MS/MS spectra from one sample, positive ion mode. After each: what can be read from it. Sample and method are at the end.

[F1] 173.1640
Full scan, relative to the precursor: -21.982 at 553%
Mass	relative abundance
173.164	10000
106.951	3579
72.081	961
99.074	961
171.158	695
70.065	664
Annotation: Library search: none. No formula scored well. By mass alone: 72.081 C4H10N+, 70.065 C4H8N+. Often a marker: 70.065 (proline immonium); isomers are possible. RT = 48 s Energy setting: 40.

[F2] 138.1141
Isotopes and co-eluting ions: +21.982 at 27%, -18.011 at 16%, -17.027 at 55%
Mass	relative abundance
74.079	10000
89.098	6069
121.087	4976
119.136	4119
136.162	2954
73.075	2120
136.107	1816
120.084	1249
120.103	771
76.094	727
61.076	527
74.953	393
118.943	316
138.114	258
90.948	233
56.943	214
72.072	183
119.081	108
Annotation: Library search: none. No formula scored well. Losses from the precursor: NH3 to 121.087. By mass alone: 61.076 C2H9N2+. RT = 47 s Energy setting: 40.

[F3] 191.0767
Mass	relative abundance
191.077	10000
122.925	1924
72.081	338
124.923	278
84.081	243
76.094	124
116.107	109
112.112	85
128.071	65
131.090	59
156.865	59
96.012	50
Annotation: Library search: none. No formula scored well. The spectrum may be mixed. RT = 48 s Energy setting: 40.

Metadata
Species: Caenorhabditis elegans
Sample metadata: extract: Unfractionated; treatment: heat shock; method: positive mode
Study: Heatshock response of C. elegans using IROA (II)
